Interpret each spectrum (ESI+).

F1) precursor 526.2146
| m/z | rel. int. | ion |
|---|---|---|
| 58.0802 | 4 |  |
| 82.9048 | 5 |  |
| 85.0288 | 18 | C4H5O2+ |
| 107.0493 | 59 | C7H7O+ |
| 121.0645 | 4 |  |
| 127.0388 | 19 | C6H7O3+ |
| 129.8459 | 5 |  |
| 137.0589 | 7 | C8H9O2+ |
| 145.0493 | 15 | C6H9O4+ |
| 149.0596 | 100 | C9H9O2+ |
| 163.0599 | 6 | C6H11O5+ |
| 167.0701 | 46 | C9H11O3+ |
| 167.1065 | 8 | C10H15O2+ |
| 202.1079 | 4 | C9H16NO4+ |
| 281.1021 | 10 | C14H17O6+ |
| 317.1397 | 6 | C18H21O5+ |
| 335.0164 | 7 |  |
| 335.0523 | 9 |  |
| 340.0820 | 5 |  |
| 423.4102 | 5 |  |
| 502.6983 | 5 |  |
ID: Best ion formula, uncertain: C21H36NO14+. Estimated probability 0.70. Eluted at 115 s.

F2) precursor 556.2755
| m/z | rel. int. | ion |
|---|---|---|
| 57.9319 | 6 |  |
| 108.9074 | 6 |  |
| 131.0492 | 10 | C9H7O+ |
| 137.0598 | 47 | C8H9O2+ |
| 149.0609 | 7 |  |
| 151.0753 | 36 | C9H11O2+ |
| 161.0599 | 22 | C10H9O2+ |
| 163.0753 | 40 | C10H11O2+ |
| 178.1074 | 13 | C7H16NO4+ |
| 181.0855 | 22 | C10H13O3+ |
| 189.0906 | 25 | C12H13O2+ |
| 207.1015 | 100 | C12H15O3+ |
| 219.1023 | 9 | C13H15O3+ |
| 287.1273 | 29 | C17H19O4+ |
| 311.1273 | 14 |  |
| 313.1426 | 25 |  |
| 327.4080 | 7 |  |
| 329.1368 | 10 |  |
| 331.1530 | 66 | C19H23O5+ |
| 343.1533 | 12 |  |
| 347.1465 | 9 |  |
| 491.7099 | 7 |  |
ID: Best ion formula, uncertain: C27H42NO11+. Estimated probability 0.51. Eluted at 243 s.

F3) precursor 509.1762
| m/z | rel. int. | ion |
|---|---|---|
| 85.0289 | 3 |  |
| 311.1017 | 3 |  |
| 329.1125 | 29 | C15H23KNaO4+ |
| 347.0764 | 14 |  |
| 347.1224 | 100 | C15H25KNaO5+ |
| 372.1186 | 3 |  |
ID: Best ion formula, uncertain: C21H35KNaO10+. This ion alone may not settle the call. Estimated probability 0.72. Eluted at 249 s.

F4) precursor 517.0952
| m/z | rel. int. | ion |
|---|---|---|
| 185.0418 | 23 | C6H10NaO5+ |
| 354.0339 | 6 | C16H11NaO8+• |
| 355.0417 | 22 | C16H12NaO8+ |
| 355.1707 | 3 |  |
| 517.0950 | 100 | C22H22NaO13+ (precursor) |
ID: [M+Na]+ of C22H22O13; a weak lead is Laricitrin 3-O-glucoside, COc1cc(-c2oc3cc(O)cc(O)c3c(=O)c2OC2OC(CO)C(O)C(O)C2O)cc(O)c1O or something close to it. Likely class: Flavonoids. Estimated probability 0.51. Eluted at 269 s.
Candidates for C22H22O13 [M+Na]+, with the chance of each: Laricitrin 3-O-glucoside, COc1cc(-c2oc3cc(O)cc(O)c3c(=O)c2OC2OC(CO)C(O)C(O)C2O)cc(O)c1O 0.10; COc1c(O)cc2oc(-c3ccc(O)c(O)c3)c(OC3OC(CO)C(O)C(O)C3O)c(=O)c2c1O 0.03; something else 0.87

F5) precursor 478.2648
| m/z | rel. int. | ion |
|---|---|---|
| 85.0289 | 7 | C4H5O2+ |
| 88.0760 | 5 |  |
| 88.1125 | 2 |  |
| 127.0386 | 2 |  |
| 137.0596 | 50 | C8H9O2+ |
| 145.0495 | 3 |  |
| 147.0441 | 15 | C9H7O2+ |
| 179.0701 | 100 | C10H11O3+ |
| 181.0852 | 7 | C10H13O3+ |
| 197.0806 | 53 | C10H13O4+ |
| 262.0751 | 2 |  |
| 287.1287 | 2 |  |
| 317.0639 | 4 |  |
| 334.0634 | 5 |  |
| 374.8882 | 2 |  |
ID: Likely formula C22H36O10 ([M+NH4]+, ion C22H40NO10+). A better scan would help confirm this. Estimated probability 0.88. Eluted at 290 s.

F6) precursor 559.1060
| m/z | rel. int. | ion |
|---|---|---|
| 195.0990 | 1 |  |
| 227.0521 | 16 | C8H12NaO6+ |
| 354.0340 | 9 | C16H11NaO8+• |
| 355.0418 | 21 | C16H12NaO8+ |
| 387.1980 | 5 |  |
| 397.2558 | 1 |  |
| 559.1050 | 100 | C24H24NaO14+ (precursor) |
ID: [M+Na]+ of C24H24O14; a weak lead is Laricitrin 3-(6''-acetylglucoside), COc1cc(-c2oc3cc(O)cc(O)c3c(=O)c2OC2OC(COC(C)=O)C(O)C(O)C2O)cc(O)c1O or something close to it. Likely class: Flavonoids. Estimated probability 0.52. Eluted at 291 s.
Candidates for C24H24O14 [M+Na]+, with the chance of each: Laricitrin 3-(6''-acetylglucoside), COc1cc(-c2oc3cc(O)cc(O)c3c(=O)c2OC2OC(COC(C)=O)C(O)C(O)C2O)cc(O)c1O 0.13; COc1c(O)cc2oc(-c3ccc(O)c(O)c3)c(OC3OC(CO)C(O)C(O)C3OC(C)=O)c(=O)c2c1O 0.03; something else 0.84

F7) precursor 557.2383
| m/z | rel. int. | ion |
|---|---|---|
| 55.0186 | 35 | C3H3O+ |
| 131.0491 | 88 | C9H7O+ |
| 137.0596 | 100 | C8H9O2+ |
| 149.0594 | 7 | C9H9O2+ |
| 151.0387 | 25 | C8H7O3+ |
| 153.0544 | 10 | C8H9O3+ |
| 163.0386 | 6 | C9H7O3+ |
| 163.0752 | 78 | C10H11O2+ |
| 165.0910 | 10 | C10H13O2+ |
| 167.0698 | 5 | C9H11O3+ |
| 177.0542 | 16 | C10H9O3+ |
| 178.0620 | 5 |  |
| 181.0853 | 12 | C10H13O3+ |
| 189.0911 | 11 | C12H13O2+ |
| 195.0649 | 70 | C10H11O4+ |
| 207.1015 | 7 | C12H15O3+ |
| 219.1001 | 6 |  |
| 271.0959 | 7 | C16H15O4+ |
| 285.1111 | 11 | C17H17O4+ |
| 297.1119 | 6 | C18H17O4+ |
| 315.1212 | 5 |  |
| 335.0955 | 10 |  |
ID: Likely formula C30H36O10 ([M+H]+, ion C30H37O10+). Estimated probability 0.75. Eluted at 297 s.

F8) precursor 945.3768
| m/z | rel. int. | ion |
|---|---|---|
| 137.0597 | 5 | C8H9O2+ |
| 147.0442 | 8 | C9H7O2+ |
| 406.1756 | 10 | C23H24N3O4+ |
| 452.1810 | 47 | C24H26N3O6+ |
| 482.1906 | 14 |  |
| 589.2660 | 10 |  |
| 616.2308 | 5 |  |
| 619.2736 | 10 |  |
| 778.2798 | 100 | C39H44N3O14+ |
| 808.2891 | 58 | C40H46N3O15+ |
| 915.3699 | 25 | C47H55N4O15+ (CH2O lost) |
| 945.3758 | 61 | C48H57N4O16+ (precursor) |
ID: Best ion formula, uncertain: C48H57N4O16+. This ion alone may not settle the call. Estimated probability 0.70. Eluted at 299 s.

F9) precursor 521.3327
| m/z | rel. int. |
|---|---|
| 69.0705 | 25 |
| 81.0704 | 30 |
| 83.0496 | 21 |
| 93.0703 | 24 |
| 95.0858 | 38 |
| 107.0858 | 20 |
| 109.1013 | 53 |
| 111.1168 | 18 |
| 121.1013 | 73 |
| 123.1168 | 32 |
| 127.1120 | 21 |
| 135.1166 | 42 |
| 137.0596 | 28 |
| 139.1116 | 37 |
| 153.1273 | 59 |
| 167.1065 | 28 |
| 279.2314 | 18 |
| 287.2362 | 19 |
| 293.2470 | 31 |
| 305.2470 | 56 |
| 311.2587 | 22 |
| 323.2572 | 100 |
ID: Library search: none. Tentative formulas, best first: C26H49O10+, score 0.83. The first would be C26H48O10 as [M+H]+. Under C26H49O10+: fragments: 323.2572 C20H35O3+, 311.2587 C19H35O3+, 293.2470 C19H33O2+, 279.2314 C18H31O2+, 167.1065 C10H15O2+, 153.1273 C10H17O+, 139.1116 C9H15O+, 137.0596 C8H9O2+, 135.1166 C10H15+, 127.1120 C8H15O+, 123.1168 C9H15+, 121.1013 C9H13+, 111.1168 C8H15+, 109.1013 C8H13+, 107.0858 C8H11+, 95.0858 C7H11+, 93.0703 C7H9+, 83.0496 C5H7O+, 81.0704 C6H9+, 69.0705 C5H9+. Eluted at 319 s.

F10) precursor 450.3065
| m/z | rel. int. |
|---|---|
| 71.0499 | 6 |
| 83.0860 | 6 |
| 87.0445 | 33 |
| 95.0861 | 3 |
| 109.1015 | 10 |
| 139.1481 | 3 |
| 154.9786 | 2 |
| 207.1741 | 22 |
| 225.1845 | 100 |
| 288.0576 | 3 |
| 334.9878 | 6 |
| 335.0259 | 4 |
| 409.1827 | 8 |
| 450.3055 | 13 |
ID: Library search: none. Tentative formulas, best first: C22H44NO8+, score 0.76. The first would be C22H40O8 as [M+NH4]+. Under C22H44NO8+: fragment formulas: 225.1845 C14H25O2+, 207.1741 C14H23O+, 109.1015 C8H13+, 87.0445 C4H7O2+, 83.0860 C6H11+, 71.0499 C4H7O+. Eluted at 321 s.

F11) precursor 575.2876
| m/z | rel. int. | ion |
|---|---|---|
| 79.9107 | 2 |  |
| 82.9220 | 3 |  |
| 155.1567 | 3 |  |
| 243.8939 | 2 |  |
| 287.1374 | 3 |  |
| 315.1334 | 100 | C17H19N2O4+ |
| 328.9269 | 3 |  |
| 334.9601 | 4 |  |
| 334.9979 | 8 |  |
| 382.2117 | 10 | C22H28N3O3+ |
| 412.2225 | 9 | C23H30N3O4+ |
| 438.2017 | 7 | C24H28N3O5+ |
| 478.8379 | 3 |  |
| 545.2748 | 5 | C31H37N4O5+ (CH2O lost) |
| 575.2887 | 19 | C32H39N4O6+ (precursor) |
ID: Best ion formula, uncertain: C32H39N4O6+. A better scan would help confirm this. Estimated probability 0.52. Eluted at 329 s.

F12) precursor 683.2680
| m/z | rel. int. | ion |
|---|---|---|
| 66.8843 | 5 |  |
| 82.9072 | 8 |  |
| 82.9530 | 6 |  |
| 82.9863 | 6 |  |
| 137.0594 | 7 | C8H9O2+ |
| 175.0363 | 7 | C8H8NaO3+ |
| 326.7619 | 7 |  |
| 335.0074 | 13 |  |
| 335.0475 | 19 |  |
| 515.9095 | 8 |  |
| 530.9279 | 7 |  |
| 653.2571 | 28 | C33H42NaO12+ (CH2O lost) |
| 683.2650 | 100 | C34H44NaO13+ (precursor) |
ID: Best ion formula, uncertain: C34H44NaO13+. Estimated probability 0.61. Eluted at 345 s.

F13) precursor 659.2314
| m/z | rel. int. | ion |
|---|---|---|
| 57.0318 | 4 |  |
| 82.9064 | 4 |  |
| 137.0598 | 5 | C8H9O2+ |
| 148.0742 | 4 |  |
| 214.7771 | 6 |  |
| 238.8226 | 4 |  |
| 335.0265 | 12 | C11H11O12+ |
| 335.0623 | 8 | C12H15O11+ |
| 406.0867 | 16 | C17H19NaO10+• |
| 468.7417 | 5 |  |
| 571.3572 | 5 |  |
| 659.2292 | 100 | C31H40NaO14+ (precursor) |
ID: Likely formula C31H40O14 ([M+Na]+, ion C31H40NaO14+). A better scan would help confirm this. Estimated probability 0.88. Eluted at 365 s.

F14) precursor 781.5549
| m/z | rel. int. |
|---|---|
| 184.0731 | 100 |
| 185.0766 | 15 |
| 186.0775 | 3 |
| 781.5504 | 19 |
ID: Probably PC 36:5, C44H78NO8P, as [M+H]+. The selected precursor is its M+1 isotope peak. Estimated probability 0.89. Eluted at 502 s.

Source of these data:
Source: Larix laricina
Mass spectrometer: Orbitrap Fusion
Setting: botanical garden, adult live plants
Material: leaf
Project: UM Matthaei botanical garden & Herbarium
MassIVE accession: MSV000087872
